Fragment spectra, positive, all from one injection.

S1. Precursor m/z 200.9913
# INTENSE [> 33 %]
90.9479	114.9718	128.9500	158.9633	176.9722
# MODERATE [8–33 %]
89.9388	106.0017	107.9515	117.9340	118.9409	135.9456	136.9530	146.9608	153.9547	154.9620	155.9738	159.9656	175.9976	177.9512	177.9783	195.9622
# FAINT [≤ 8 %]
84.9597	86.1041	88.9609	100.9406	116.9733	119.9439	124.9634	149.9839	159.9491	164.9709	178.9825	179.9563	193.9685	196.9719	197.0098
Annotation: Likely inorganic or metal-containing ion. Confidence 0.65. RT = 15.0 min

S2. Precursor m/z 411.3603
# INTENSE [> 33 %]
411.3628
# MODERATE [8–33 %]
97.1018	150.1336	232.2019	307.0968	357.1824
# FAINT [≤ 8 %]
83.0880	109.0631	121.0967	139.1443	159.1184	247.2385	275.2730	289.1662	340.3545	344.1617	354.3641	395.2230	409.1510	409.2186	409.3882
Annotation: Ion formula probably C29H47O+. A better scan would help confirm this. RT = 13.6 min

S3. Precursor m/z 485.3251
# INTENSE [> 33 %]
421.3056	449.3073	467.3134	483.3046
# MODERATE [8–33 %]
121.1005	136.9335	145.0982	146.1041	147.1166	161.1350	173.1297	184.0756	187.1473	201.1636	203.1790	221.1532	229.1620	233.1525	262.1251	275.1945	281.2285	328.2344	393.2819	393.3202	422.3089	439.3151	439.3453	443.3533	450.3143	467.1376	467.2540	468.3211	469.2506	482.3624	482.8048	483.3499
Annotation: Losses from the precursor: H2O to 467.3134. C30H45O5+; most likely C30H44O5 as [M+H]+. No structure assigned. RT = 7.5 min

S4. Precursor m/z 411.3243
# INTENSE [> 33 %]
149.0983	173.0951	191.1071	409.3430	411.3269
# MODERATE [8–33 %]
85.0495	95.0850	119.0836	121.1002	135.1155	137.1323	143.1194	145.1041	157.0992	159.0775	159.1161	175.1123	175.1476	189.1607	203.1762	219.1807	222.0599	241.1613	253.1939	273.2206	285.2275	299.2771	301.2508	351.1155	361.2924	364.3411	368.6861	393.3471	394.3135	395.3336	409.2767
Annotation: Small ions: 159.1161 C12H15+, 137.1323 C10H17+, 95.0850 C7H11+. RT = 10.3 min

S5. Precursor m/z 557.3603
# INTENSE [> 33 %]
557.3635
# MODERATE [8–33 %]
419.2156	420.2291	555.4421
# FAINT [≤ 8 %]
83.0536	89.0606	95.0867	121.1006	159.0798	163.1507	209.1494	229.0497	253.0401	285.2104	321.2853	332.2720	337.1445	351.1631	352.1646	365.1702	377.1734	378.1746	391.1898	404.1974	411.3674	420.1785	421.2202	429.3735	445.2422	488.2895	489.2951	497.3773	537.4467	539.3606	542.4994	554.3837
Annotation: Small ions: 121.1006 C9H13+. RT = 11.8 min

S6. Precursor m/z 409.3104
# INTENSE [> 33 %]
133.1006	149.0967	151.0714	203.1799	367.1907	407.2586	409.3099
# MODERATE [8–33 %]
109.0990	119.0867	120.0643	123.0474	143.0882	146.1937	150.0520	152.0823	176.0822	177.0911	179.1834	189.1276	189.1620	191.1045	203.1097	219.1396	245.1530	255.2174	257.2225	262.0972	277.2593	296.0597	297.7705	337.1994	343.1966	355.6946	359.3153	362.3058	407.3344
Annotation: Ion formula probably C28H41O2+. RT = 9.6 min

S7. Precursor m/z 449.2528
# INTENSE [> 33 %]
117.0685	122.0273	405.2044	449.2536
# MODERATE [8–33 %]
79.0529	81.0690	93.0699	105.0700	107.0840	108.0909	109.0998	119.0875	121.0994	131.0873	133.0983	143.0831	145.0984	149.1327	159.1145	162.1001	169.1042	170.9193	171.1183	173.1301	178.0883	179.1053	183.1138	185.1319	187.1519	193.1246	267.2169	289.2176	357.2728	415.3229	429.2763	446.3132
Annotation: Ion formula probably C25H37O7+. RT = 6.7 min

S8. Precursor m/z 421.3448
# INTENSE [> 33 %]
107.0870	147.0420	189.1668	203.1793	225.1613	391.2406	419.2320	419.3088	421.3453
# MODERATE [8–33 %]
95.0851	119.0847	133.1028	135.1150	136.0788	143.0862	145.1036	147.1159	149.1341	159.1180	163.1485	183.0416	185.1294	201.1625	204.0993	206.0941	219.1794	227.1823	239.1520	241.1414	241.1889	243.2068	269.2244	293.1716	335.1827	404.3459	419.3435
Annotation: Ion formula probably C30H45O+. A better scan would help confirm this. Some main peaks are unassigned, so the spectrum may be mixed. RT = 9.0 min

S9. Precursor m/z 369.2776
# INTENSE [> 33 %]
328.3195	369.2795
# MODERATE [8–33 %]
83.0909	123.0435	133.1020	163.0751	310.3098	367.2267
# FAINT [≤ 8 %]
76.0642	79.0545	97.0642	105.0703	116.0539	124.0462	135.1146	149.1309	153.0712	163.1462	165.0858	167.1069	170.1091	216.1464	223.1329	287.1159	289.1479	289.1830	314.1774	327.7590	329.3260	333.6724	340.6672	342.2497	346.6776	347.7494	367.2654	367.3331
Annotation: Small ions: 105.0703 C8H9+, 79.0545 C6H7+. RT = 8.3 min

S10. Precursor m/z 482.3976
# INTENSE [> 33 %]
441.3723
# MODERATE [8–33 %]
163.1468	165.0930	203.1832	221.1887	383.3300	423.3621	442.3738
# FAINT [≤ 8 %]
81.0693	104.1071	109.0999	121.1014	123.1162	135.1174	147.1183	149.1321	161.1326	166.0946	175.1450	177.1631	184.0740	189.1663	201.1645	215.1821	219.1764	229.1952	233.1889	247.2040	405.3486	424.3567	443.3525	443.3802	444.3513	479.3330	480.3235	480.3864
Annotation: Small ions: 161.1326 C12H17+, 149.1321 C11H17+, 123.1162 C9H15+, 121.1014 C9H13+. RT = 8.6 min

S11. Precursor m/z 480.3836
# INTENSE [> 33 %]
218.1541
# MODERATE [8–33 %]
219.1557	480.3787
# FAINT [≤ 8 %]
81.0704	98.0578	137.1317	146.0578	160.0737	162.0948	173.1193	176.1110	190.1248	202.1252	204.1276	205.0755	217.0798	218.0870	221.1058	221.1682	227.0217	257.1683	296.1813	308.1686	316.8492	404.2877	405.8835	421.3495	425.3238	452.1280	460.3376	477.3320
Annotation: Tentative formulas, best first: C32H50NO2+, score 0.28. RT = 13.1 min

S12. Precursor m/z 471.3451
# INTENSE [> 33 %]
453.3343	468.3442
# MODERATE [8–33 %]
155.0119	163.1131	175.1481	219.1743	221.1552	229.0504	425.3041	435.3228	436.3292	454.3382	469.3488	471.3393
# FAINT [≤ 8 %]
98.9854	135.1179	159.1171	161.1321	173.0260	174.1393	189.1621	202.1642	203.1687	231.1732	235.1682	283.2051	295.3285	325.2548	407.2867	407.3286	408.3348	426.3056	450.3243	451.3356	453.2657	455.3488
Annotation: Losses from the precursor: H2O to 453.3343, 2 H2O to 435.3228, C2H6O to 425.3041. The ion is C30H47O4+. A better scan would help confirm this. Confidence 0.98. RT = 8.6 min

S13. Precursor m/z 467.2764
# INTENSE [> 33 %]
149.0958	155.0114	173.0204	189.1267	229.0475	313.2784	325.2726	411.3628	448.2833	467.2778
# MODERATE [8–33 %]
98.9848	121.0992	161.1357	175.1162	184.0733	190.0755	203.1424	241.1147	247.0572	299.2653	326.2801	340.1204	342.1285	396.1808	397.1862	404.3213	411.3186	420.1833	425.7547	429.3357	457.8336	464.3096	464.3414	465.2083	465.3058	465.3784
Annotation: Tentatively the lipid LPG 16:0 (C22H45O9P, [M+H-H2O]+). RT = 7.4 min

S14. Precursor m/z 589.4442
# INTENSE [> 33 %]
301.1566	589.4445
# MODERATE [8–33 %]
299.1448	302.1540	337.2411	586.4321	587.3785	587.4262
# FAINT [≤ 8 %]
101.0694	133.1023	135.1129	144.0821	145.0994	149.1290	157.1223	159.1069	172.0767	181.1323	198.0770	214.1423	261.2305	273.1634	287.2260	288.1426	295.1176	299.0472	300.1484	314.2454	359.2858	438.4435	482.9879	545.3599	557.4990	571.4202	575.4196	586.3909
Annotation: Small ions: 157.1223 C9H17O2+, 135.1129 C5H15N2O2+. RT = 11.3 min

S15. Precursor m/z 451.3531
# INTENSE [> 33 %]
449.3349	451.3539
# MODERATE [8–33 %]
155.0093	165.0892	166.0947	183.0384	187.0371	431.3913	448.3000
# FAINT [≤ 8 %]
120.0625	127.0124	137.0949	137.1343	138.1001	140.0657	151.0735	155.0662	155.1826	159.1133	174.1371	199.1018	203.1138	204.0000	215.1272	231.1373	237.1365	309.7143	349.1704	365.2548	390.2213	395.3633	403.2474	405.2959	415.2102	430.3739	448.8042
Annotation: Ion formula probably C29H48NaO2+. Another ion of the same compound would help confirm this. RT = 11.2 min

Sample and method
Species: Mus musculus
Instrument: maXis
Preparation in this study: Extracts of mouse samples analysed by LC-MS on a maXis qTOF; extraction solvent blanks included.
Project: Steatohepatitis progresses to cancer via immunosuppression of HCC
Keywords: HCC, NAFLD, NASH
Repository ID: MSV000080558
